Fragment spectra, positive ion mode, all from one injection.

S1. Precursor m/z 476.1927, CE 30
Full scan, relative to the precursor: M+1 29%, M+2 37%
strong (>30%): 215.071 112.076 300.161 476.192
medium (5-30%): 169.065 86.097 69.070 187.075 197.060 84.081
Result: C24H30NO9+; most likely C24H29NO9 as [M+H]+. No structure assigned. Estimated probability 0.85. RT 398 s.
Peak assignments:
  69.070 = C5H9+
  84.081 = C5H10N+
  86.097 = C5H12N+
  112.076 = C6H10NO+
  169.065 = C12H9O+
  187.075 = C12H11O2+
  197.060 = C13H9O2+
  215.071 = C13H11O3+
  476.192 = precursor

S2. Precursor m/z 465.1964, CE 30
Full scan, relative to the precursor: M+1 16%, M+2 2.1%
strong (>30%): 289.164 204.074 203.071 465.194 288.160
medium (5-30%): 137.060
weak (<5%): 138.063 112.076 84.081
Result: The ion is C23H30NO9+. What was isolated is the M+1 isotope of that ion. RT 400 s.

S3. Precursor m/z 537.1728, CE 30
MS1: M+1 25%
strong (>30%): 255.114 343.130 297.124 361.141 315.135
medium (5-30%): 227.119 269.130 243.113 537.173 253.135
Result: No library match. Candidate ion formulas, none certain: C24H29N2O12+ (score 0.79, explains 93%). Assuming C24H29N2O12+: fragment formulas: 361.141 C18H21N2O6+, 343.130 C18H19N2O5+, 315.135 C17H19N2O4+, 297.124 C17H17N2O3+, 269.130 C16H17N2O2+, 255.114 C15H15N2O2+, 253.135 C16H17N2O+, 243.113 C14H15N2O2+, 227.119 C14H15N2O+. Losses from the precursor: C6H8O6 to 361.141. RT 400 s.

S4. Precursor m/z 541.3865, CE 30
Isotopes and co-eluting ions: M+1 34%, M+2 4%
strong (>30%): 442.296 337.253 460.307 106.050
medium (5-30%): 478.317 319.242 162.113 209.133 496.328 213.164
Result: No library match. Candidate ion formulas, none certain: C29H53N2O7+ (score 0.48, explains 71%). Small ions: 162.113 C7H16NO3+, 106.050 C3H8NO3+. RT 406 s.

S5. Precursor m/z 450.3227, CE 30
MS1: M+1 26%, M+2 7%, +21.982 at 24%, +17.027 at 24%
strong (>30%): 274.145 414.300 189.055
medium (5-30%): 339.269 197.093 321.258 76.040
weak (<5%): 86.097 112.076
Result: The ion is C26H44NO5+. RT 410 s.

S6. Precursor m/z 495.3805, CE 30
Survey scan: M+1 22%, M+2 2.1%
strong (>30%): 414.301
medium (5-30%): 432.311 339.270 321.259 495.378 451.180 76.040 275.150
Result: C28H51N2O5+; most likely C28H47NO5 as [M+NH4]+. No structure assigned. Class: Steroids and steroid derivatives. Estimated probability 0.73. RT 416 s.
Peak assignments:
  76.040 = C2H6NO2+
  414.301 = C26H40NO3+ (C2H11NO2 lost)
  432.311 = C26H42NO4+ (C2H9NO lost)
  495.378 = precursor
Chance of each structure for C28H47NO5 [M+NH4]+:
  0.06 CCOC(=O)CNC(=O)CCC(C)C1CCC2C3CCC4CC(O)CCC4(C)C3CC(O)C12C
  0.06 CCOC(=O)CNC(=O)CCC(C)C1CCC2C3C(O)CC4CC(O)CCC4(C)C3CCC12C
  0.03 CCOC1CCC2(C)C(C1)CC(O)C1C2CCC2(C)C(C(C)CCC(=O)NCC(=O)O)CCC12 (in silico)
  0.85 not listed

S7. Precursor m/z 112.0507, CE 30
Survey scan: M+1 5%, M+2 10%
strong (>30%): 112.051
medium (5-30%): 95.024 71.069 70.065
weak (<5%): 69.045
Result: C4H6N3O+; most likely C4H5N3O as [M+H]+. No structure assigned. RT 422 s.

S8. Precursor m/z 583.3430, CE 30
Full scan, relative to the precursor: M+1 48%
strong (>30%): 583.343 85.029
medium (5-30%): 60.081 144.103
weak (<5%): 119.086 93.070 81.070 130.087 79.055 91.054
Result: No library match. Candidate ion formulas, none certain: C30H51N2O7S+ (score 0.46, explains 92%). Small ions: 144.103 C7H14NO2+, 130.087 C6H12NO2+, 119.086 C9H11+, 93.070 C7H9+, 91.054 C7H7+, 85.029 C4H5O2+, 81.070 C6H9+, 79.055 C6H7+, 60.081 C3H10N+. Possible markers: 85.029 (the acylcarnitine marker). RT 423 s.

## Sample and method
Source: Homo sapiens
Acquired on: Thermo Q Exactive Plus Orbitrap
Time: time point 12
Method: HILIC, positive mode
Material: jejunum lumen supernatant
Sample: factor: Time point 12
Data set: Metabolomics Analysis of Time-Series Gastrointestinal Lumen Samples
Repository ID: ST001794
